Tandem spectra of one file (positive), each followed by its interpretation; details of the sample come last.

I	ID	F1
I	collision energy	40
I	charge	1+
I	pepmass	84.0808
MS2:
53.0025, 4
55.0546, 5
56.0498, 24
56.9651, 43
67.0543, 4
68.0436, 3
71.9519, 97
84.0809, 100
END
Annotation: The ion is C5H10N+. May be an in-source fragment. Retention 1.7 min.

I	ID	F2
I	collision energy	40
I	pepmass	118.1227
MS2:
56.9425, 11
58.0654, 12 "C3H8N+ loss of C3H8O"
59.0732, 11
70.0652, 63 "C4H8N+ loss of C2H8O"
71.0686, 32
72.0444, 2
72.0721, 19
72.0808, 100 "C4H10N+ loss of C2H6O"
72.9372, 9
73.0389, 10
73.0752, 11
73.0842, 22
74.0786, 32
74.9529, 11
75.0849, 4
76.0911, 6
90.9477, 5
100.0214, 4
100.1120, 10 "C6H14N+ loss of H2O"
116.0446, 7
116.0708, 20
118.1227, 33 "precursor"
END
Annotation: Tentatively N,N-Diethylethanolamine, CCN(CC)CCO (C6H15NO, [M+H]+). The spectrum may be mixed. Retention 1.7 min.
Possible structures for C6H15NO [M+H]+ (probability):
- N,N-Diethylethanolamine, CCN(CC)CCO, p=0.64
- none of these, p=0.36

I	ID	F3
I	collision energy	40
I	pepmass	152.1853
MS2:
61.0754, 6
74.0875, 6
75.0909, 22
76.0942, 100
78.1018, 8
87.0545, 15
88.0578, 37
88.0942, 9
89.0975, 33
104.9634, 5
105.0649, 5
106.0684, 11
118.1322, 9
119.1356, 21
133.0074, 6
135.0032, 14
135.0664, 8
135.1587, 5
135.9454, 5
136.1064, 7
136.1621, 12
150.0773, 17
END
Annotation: Formula: undetermined. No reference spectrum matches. The spectrum may be mixed. Retention 1.6 min.

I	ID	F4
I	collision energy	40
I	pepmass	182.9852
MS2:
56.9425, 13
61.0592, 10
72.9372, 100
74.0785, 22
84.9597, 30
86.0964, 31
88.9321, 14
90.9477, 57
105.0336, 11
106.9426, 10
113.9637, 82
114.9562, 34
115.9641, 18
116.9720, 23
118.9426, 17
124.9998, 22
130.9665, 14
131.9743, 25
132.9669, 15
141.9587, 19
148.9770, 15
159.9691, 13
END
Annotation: Likely inorganic or metal-containing ion. Retention 1.7 min.

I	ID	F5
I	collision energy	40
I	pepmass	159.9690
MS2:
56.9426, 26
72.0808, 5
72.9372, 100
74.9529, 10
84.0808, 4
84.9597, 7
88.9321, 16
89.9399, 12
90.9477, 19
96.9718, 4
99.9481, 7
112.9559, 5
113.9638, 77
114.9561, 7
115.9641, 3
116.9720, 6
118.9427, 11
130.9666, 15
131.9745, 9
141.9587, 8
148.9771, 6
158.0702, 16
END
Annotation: Likely inorganic or metal-containing ion. Retention 1.7 min.

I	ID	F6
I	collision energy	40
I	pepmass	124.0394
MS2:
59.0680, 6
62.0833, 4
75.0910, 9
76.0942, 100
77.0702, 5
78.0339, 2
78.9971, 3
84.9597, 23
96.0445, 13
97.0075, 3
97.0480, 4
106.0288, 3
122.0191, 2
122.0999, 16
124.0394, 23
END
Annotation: Losses from the precursor: CO to 96.0445. Small ions: 96.0445 C5H6NO+. Formula: undetermined. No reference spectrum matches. Retention 1.7 min.

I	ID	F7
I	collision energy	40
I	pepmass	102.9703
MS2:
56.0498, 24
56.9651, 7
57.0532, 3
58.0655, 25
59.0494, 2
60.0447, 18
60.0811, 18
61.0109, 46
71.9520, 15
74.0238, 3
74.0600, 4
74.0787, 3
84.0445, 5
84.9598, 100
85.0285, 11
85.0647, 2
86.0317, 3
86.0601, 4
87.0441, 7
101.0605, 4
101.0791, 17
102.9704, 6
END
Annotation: Losses from the precursor: H2O to 84.9598. Formula: undetermined. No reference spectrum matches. Retention 1.8 min.

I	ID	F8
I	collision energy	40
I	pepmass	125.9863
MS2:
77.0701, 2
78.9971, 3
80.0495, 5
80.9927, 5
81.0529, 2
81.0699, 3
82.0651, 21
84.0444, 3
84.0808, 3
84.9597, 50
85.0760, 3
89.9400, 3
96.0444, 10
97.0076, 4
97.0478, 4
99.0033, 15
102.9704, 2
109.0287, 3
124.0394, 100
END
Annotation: Formula: undetermined. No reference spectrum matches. Retention 1.7 min.

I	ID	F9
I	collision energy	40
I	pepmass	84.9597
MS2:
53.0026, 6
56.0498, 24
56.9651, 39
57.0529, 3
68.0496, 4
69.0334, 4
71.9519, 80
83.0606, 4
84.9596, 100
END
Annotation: Losses from the precursor: CO to 56.9651. Formula: undetermined. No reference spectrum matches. The spectrum may be mixed. Retention 1.7 min.

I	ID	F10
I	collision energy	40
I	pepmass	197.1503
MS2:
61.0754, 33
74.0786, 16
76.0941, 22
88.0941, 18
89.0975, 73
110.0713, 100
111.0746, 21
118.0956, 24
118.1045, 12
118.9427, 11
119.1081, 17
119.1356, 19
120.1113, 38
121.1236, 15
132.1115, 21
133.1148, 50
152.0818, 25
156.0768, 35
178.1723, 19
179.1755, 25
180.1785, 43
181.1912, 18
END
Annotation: Small ions: 110.0713 C5H8N3+. Often a marker: 110.0713 (histidine immonium); isomers are possible. Formula: undetermined. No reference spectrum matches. The spectrum may be mixed. Retention 1.7 min.

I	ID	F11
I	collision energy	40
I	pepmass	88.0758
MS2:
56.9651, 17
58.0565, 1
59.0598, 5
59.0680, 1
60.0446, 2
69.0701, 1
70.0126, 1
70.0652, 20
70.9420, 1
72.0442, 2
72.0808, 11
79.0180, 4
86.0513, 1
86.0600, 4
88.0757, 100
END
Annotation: Likely formula C4H9NO ([M+H]+, ion C4H10NO+). Retention 1.6 min.

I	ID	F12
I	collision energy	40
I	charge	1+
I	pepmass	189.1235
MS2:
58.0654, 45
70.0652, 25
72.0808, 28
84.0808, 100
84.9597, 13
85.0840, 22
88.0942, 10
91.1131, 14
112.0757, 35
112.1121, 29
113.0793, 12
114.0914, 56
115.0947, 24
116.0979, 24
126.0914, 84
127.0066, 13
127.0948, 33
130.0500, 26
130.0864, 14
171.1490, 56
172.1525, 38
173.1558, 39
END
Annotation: Losses from the precursor: C3H9N to 130.0500, C2H5NO2 to 114.0914. Small ions: 130.0864 C6H12NO2+, 130.0500 C5H8NO3+, 126.0914 C7H12NO+, 114.0914 C6H12NO+, 112.1121 C7H14N+, 112.0757 C6H10NO+, 84.0808 C5H10N+, 72.0808 C4H10N+, 70.0652 C4H8N+, 58.0654 C3H8N+. Often a marker: 84.0808 (lysine or pipecolate immonium), 70.0652 (proline immonium); isomers are possible. Formula: undetermined. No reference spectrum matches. Retention 1.7 min.

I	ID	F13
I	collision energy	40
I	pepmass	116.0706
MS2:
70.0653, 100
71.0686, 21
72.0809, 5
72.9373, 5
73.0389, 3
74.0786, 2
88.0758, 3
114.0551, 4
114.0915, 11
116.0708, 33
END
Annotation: Losses from the precursor: CH2O2 to 70.0653. Small ions: 72.0809 C4H10N+, 70.0653 C4H8N+. Often a marker: 70.0653 (proline immonium); isomers are possible. Formula: undetermined. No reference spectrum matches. Retention 1.7 min.

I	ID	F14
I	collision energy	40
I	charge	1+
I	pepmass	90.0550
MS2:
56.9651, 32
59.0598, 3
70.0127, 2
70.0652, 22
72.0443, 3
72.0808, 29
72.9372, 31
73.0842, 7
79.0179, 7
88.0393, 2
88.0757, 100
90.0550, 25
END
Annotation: Formula: undetermined. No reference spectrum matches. Retention 1.6 min.

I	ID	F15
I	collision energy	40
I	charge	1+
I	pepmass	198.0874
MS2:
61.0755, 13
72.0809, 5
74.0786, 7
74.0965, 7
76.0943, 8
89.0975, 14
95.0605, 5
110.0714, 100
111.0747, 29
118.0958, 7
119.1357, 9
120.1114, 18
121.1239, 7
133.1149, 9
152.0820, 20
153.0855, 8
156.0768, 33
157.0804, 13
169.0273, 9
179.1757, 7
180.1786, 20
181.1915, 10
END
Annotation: Losses from the precursor: C2H2O to 156.0768, CH2O2 to 152.0820. Small ions: 156.0768 C6H10N3O2+, 152.0820 C7H10N3O+, 110.0714 C5H8N3+, 95.0605 C5H7N2+, 74.0965 C4H12N+. Often a marker: 110.0714 (histidine immonium); isomers are possible. Formula: undetermined. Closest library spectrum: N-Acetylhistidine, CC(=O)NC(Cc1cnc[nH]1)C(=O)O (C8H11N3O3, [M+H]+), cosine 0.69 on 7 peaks; too weak to name it. Retention 1.8 min.

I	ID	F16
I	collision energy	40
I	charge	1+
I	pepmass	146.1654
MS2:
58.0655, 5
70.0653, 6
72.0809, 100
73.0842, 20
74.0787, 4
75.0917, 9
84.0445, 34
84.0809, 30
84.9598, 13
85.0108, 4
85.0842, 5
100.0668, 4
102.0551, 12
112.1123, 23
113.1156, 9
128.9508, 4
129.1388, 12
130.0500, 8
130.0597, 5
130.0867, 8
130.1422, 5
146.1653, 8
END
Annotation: Losses from the precursor: NH3 to 129.1388. Small ions: 129.1388 C7H17N2+, 75.0917 C3H11N2+, 72.0809 C4H10N+. Formula: undetermined. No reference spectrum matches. Retention 1.7 min.

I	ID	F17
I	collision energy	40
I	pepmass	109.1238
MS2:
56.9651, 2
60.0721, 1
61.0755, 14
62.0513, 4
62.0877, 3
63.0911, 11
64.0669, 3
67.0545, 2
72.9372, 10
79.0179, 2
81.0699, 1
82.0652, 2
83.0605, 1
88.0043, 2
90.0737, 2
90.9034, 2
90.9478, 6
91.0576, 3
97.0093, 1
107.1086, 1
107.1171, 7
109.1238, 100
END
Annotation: Losses from the precursor: C2H7N to 64.0669. Formula: undetermined. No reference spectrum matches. Retention 1.6 min.

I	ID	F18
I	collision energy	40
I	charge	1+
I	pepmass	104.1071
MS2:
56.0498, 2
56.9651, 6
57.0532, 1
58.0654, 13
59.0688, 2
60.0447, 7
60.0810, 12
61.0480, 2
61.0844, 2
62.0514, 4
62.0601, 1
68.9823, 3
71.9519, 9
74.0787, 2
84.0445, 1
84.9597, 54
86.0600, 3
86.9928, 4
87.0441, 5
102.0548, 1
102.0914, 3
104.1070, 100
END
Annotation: Losses from the precursor: C2H6O to 58.0654. Small ions: 102.0914 C5H12NO+, 60.0810 C3H10N+, 60.0447 C2H6NO+, 58.0654 C3H8N+. Formula: undetermined. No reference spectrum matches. Retention 1.6 min.

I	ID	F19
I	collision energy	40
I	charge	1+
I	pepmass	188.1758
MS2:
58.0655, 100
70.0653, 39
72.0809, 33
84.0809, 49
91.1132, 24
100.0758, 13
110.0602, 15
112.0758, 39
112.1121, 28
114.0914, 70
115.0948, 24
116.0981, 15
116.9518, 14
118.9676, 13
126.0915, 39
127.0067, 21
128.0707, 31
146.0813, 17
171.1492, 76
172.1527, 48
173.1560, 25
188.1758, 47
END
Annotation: Losses from the precursor: NH3 to 171.1492. Small ions: 171.1492 C9H19N2O+, 114.0914 C6H12NO+, 112.1121 C7H14N+, 100.0758 C5H10NO+, 84.0809 C5H10N+, 72.0809 C4H10N+, 70.0653 C4H8N+, 58.0655 C3H8N+. Often a marker: 84.0809 (lysine or pipecolate immonium), 70.0653 (proline immonium); isomers are possible. Formula: undetermined. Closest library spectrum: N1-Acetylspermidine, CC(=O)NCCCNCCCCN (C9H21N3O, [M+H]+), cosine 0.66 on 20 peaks; too weak to name it. Retention 1.8 min.

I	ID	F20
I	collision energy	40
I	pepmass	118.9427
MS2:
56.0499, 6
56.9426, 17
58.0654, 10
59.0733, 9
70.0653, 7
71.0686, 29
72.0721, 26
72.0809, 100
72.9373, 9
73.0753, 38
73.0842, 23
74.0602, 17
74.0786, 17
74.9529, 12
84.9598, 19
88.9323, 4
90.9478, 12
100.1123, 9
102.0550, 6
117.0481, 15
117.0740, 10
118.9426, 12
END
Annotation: Losses from the precursor: CO to 90.9478, CO2 to 74.9529. Formula: undetermined. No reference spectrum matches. Retention 1.7 min.

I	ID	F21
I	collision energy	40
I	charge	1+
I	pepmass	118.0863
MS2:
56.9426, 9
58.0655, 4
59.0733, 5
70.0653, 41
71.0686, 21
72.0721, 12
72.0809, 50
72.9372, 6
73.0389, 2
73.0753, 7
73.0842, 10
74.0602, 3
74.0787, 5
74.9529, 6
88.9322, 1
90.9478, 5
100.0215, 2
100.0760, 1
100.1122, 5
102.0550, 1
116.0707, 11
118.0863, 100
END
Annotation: The ion is C5H12NO2+. Retention 1.7 min.

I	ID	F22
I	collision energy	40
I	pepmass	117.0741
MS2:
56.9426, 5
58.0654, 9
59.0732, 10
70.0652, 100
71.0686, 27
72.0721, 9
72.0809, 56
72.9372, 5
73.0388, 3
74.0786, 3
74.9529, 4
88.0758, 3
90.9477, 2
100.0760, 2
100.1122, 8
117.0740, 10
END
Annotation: [M+H]+ of C5H9NO2, probably Proline, O=C(O)C1CCCN1. Likely class: Carboxylic acids and derivatives. What was isolated is the M+1 isotope of that ion. Retention 1.8 min.

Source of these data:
Source: Caenorhabditis elegans
Method: positive mode
Extract: Unfractionated
Treatment: heat shock
Project: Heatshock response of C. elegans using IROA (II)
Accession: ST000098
